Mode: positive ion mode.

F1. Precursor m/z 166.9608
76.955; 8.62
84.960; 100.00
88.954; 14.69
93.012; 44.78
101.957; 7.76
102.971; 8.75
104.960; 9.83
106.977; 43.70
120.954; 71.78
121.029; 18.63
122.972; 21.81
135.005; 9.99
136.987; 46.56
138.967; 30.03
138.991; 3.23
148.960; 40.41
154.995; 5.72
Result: Reads as inorganic or metal-containing ion. It comes off at 20.3 min.

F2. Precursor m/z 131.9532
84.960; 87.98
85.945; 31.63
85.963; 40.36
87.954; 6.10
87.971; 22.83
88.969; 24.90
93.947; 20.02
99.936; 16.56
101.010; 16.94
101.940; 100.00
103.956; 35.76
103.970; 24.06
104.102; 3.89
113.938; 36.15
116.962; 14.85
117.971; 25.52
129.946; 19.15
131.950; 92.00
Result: Reads as inorganic or metal-containing ion. It comes off at 20.2 min.

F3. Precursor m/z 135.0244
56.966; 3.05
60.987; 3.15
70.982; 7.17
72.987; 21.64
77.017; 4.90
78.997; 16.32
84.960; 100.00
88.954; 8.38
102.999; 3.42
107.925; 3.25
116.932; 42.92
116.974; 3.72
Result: Reads as inorganic or metal-containing ion. It comes off at 20.4 min.

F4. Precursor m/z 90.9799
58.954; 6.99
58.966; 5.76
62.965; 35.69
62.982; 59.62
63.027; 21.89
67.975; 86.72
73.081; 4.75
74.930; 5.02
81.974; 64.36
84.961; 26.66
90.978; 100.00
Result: Reads as inorganic or metal-containing ion. It comes off at 20.3 min.

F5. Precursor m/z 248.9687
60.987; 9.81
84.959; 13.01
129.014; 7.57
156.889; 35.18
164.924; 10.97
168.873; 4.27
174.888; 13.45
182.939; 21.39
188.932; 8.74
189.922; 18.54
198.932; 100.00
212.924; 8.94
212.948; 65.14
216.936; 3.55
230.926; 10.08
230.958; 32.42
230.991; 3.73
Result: Reads as inorganic or metal-containing ion. It comes off at 19.9 min.

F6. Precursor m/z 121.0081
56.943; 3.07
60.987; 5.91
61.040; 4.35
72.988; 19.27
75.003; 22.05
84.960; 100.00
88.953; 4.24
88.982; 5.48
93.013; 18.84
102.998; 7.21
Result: Reads as inorganic or metal-containing ion. It comes off at 20.2 min.

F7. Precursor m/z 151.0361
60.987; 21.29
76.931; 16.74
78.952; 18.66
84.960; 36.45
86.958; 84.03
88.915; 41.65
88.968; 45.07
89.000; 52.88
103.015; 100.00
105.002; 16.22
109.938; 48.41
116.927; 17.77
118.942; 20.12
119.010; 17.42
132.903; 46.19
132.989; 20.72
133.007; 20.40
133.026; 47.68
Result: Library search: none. No formula scored well. Losses from the precursor: H2O to 133.026, CH4O to 119.010. It comes off at 20.2 min.

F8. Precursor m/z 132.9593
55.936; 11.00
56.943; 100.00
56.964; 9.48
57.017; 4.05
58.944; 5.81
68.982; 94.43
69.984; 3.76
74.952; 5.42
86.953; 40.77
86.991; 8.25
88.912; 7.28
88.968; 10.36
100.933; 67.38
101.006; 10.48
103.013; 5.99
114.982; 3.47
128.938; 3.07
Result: Reads as inorganic or metal-containing ion. It comes off at 20.0 min.

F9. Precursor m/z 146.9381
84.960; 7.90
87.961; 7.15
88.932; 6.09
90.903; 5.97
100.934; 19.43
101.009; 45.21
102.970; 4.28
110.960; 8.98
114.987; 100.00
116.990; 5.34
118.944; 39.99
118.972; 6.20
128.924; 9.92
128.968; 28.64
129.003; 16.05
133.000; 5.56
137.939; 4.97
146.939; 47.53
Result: Reads as inorganic or metal-containing ion. It comes off at 20.0 min.

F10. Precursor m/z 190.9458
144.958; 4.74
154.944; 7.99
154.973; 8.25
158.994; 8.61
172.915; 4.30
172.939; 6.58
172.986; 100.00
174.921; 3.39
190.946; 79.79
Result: Reads as inorganic or metal-containing ion. It comes off at 20.0 min.

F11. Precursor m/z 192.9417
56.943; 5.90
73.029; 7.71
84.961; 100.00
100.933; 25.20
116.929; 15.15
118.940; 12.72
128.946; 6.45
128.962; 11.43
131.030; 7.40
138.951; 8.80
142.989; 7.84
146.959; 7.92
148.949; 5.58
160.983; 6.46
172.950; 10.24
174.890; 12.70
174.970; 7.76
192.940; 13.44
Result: Reads as inorganic or metal-containing ion. It comes off at 19.9 min.

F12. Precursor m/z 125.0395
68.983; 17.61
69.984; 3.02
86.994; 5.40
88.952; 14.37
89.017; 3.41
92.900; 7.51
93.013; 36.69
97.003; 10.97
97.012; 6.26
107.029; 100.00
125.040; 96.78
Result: Reads as aluminium adduct ion (AlC2H10O4+). It comes off at 20.3 min.

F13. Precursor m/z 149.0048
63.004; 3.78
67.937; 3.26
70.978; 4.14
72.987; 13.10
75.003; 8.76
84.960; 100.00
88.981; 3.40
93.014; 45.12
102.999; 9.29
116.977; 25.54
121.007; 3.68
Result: Reads as inorganic or metal-containing ion. It comes off at 20.2 min.

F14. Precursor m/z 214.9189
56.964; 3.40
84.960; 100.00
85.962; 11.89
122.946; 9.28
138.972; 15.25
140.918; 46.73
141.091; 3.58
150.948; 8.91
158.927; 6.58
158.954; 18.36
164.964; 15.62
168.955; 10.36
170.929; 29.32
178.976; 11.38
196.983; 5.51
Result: Reads as inorganic or metal-containing ion. A better scan would help confirm this. It comes off at 20.1 min.

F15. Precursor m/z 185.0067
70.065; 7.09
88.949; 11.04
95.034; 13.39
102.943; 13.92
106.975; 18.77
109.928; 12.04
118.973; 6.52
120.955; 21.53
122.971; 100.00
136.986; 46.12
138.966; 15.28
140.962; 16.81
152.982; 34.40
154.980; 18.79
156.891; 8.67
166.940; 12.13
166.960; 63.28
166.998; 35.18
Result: Reads as inorganic or metal-containing ion. It comes off at 20.3 min.

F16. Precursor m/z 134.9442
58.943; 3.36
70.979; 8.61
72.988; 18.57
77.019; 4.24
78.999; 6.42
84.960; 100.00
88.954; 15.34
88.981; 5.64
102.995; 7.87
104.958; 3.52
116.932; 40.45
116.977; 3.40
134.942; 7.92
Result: Reads as inorganic or metal-containing ion. It comes off at 20.1 min.

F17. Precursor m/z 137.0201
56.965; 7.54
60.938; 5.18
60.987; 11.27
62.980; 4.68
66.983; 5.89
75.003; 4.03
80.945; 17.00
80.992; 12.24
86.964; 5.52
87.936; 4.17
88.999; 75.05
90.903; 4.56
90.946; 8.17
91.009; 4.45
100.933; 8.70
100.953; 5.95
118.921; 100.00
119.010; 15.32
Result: Reads as inorganic or metal-containing ion. It comes off at 20.3 min.

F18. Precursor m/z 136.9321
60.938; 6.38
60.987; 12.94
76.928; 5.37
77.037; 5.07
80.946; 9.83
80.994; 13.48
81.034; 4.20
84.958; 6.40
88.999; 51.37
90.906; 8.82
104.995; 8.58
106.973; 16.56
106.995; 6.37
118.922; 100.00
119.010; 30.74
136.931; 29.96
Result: Reads as inorganic or metal-containing ion. It comes off at 20.1 min.

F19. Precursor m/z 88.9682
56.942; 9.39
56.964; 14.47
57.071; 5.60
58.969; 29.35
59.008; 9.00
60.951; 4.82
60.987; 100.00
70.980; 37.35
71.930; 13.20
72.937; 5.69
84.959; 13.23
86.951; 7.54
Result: Reads as inorganic or metal-containing ion. It comes off at 20.3 min.

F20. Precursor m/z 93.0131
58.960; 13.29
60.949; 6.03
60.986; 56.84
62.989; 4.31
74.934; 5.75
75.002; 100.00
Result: Likely formula CH4N2OS ([M+H]+, ion CH5N2OS+). It comes off at 20.2 min.
Possible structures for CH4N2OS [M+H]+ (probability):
- hydroxythiourea, NC(=S)NO 11%
- diazenyl-methyl-oxidosulfanium, C[S+]([O-])N=N 7%
- hydroxy (1E)-N-aminomethanimidothioate, NN=CSO 4%
- hydroxy carbamimidothioate, N=C(N)SO 3%
- methoxysulfanyldiazene, COSN=N 3%
- something else 72%

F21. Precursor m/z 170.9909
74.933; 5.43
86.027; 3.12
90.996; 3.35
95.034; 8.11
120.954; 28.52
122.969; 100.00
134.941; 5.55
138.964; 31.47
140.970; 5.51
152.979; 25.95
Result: Reads as inorganic or metal-containing ion. It comes off at 20.4 min.

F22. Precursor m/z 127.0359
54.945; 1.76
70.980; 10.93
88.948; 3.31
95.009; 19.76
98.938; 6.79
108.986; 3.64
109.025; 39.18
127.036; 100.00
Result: Reads as magnesium adduct ion (MgC3H7N2O2+). A better scan would help confirm this. It comes off at 20.1 min.

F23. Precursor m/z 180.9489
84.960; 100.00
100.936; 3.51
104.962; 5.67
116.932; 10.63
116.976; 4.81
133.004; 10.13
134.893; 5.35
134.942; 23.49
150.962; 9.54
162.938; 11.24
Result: Reads as inorganic or metal-containing ion. It comes off at 20.1 min.

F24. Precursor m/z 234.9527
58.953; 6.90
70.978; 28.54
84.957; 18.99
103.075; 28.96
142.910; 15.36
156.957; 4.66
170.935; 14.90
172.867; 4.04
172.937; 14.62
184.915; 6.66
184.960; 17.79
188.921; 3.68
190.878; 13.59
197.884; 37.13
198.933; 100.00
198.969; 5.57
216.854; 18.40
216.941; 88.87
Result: Reads as inorganic or metal-containing ion. It comes off at 20.0 min.

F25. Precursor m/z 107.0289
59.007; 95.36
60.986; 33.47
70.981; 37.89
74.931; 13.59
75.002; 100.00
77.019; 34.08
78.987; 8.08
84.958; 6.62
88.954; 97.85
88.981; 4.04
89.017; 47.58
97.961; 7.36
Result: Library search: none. No formula scored well. Losses from the precursor: H2O to 89.017, CH2O to 77.019, CH4O to 75.002, C2H6O to 60.986. It comes off at 20.1 min.

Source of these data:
Species: Mus musculus
Instrument: 6545 Q-TOF LC/MS
Health: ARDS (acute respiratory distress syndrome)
Treatment: IL-10 engineered extracellular vesicles
Latitude and longitude as deposited: 40.00 N, 83.02 W
Extract: chloroform-methanol-water (1:3:1)
Material: bronchoalveolar lavage fluid
Data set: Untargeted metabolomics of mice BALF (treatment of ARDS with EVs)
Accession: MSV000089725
